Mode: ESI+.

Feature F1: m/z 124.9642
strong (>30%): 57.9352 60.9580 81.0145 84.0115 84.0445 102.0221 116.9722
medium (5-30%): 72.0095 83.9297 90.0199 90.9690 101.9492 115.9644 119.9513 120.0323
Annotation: Reads as inorganic or metal-containing ion. A better scan would help confirm this. (p = 0.78). RT 23.2 min.

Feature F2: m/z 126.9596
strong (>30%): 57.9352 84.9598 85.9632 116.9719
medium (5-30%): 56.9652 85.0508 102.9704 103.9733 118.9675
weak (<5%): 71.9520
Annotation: Reads as inorganic or metal-containing ion. (p = 0.80). RT 23.2 min.

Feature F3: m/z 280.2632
strong (>30%): 69.0700 [C5H9+] 81.0699 [C6H9+] 95.0856 [C7H11+] 245.2262 [C18H29+ (loss of H2O + NH3)] 263.2369 [C18H31O+ (loss of NH3)] 280.2633 [precursor]
medium (5-30%): 55.0546 [C4H7+] 57.0703 [C4H9+] 67.0544 [C5H7+] 79.0541 [C6H7+] 83.0855 [C6H11+] 91.0540 [C7H7+] 93.0699 [C7H9+] 97.1012 [C7H13+] 100.0754 [C5H10NO+] 105.0698 [C8H9+] 107.0854 [C8H11+] 109.1012 [C8H13+] 119.0855 [C9H11+] 121.1011 [C9H13+] 123.1168 [C9H15+] 133.1010 [C10H13+] 142.1223 [C8H16NO+] 147.1165 [C11H15+] 163.1483 [C12H19+] 165.1635 [C12H21+] 179.1793 [C13H23+]
weak (<5%): 161.1324
Annotation: Tentatively the lipid FA 18:2 amide (C18H33NO, [M+H]+). (p = 0.66). RT 19.7 min.

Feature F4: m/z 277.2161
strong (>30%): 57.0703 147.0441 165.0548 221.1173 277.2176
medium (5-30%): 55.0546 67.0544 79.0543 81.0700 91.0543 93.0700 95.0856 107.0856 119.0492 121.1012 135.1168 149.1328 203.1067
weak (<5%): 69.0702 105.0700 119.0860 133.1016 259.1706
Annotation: Composition C18H29O2+; not identified further. RT 18.2 min.

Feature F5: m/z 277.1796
strong (>30%): 277.1798 [precursor]
medium (5-30%): 57.0703 [C4H9+] 179.1066 [C11H15O2+ (loss of C6H10O)] 235.1689 [C15H23O2+ (loss of C2H2O)]
weak (<5%): 53.9074 64.8872 101.9248 131.0856 219.1381 [C14H19O2+ (loss of C3H6O)] 255.9221
Annotation: Tentatively (2,6-ditert-butyl-4-formylphenyl) acetate, CC(=O)Oc1c(C(C)(C)C)cc(C=O)cc1C(C)(C)C or a related isomer (C17H24O3, [M+H]+). (p = 0.50). RT 17.6 min.
Ranked candidates for C17H24O3 [M+H]+: (2,6-ditert-butyl-4-formylphenyl) acetate, CC(=O)Oc1c(C(C)(C)C)cc(C=O)cc1C(C)(C)C, p=0.21 | (2,4-ditert-butyl-6-formylphenyl) acetate, CC(=O)Oc1c(C=O)cc(C(C)(C)C)cc1C(C)(C)C, p=0.05 | (3,6-ditert-butyl-2-formylphenyl) acetate, CC(=O)Oc1c(C(C)(C)C)ccc(C(C)(C)C)c1C=O, p=0.03 | CC(=O)OC=C1C=C(C(C)(C)C)C(=O)C(C(C)(C)C)=C1, p=0.03 | something else, p=0.68

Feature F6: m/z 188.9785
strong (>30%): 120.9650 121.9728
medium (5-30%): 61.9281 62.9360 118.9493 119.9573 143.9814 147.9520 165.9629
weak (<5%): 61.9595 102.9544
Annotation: Reads as inorganic or metal-containing ion. (p = 0.80). RT 23.2 min.

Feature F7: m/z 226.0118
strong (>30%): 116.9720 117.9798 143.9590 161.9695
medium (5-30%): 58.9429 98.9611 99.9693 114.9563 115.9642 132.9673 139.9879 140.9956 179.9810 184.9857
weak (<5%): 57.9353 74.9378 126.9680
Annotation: Reads as inorganic or metal-containing ion. (p = 0.80). RT 23.2 min.

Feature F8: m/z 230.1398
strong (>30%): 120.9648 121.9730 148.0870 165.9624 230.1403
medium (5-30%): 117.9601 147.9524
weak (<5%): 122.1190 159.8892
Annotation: Composition C12H16N5+; not identified further. A better scan would help confirm this. RT 23.2 min.

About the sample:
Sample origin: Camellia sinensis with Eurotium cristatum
Medium: 26% initial moisture
Time: day 4
Setting: 25 C fermentation temperature
Data set: Chinese Hunan Fuzhuan brick tea project datasets
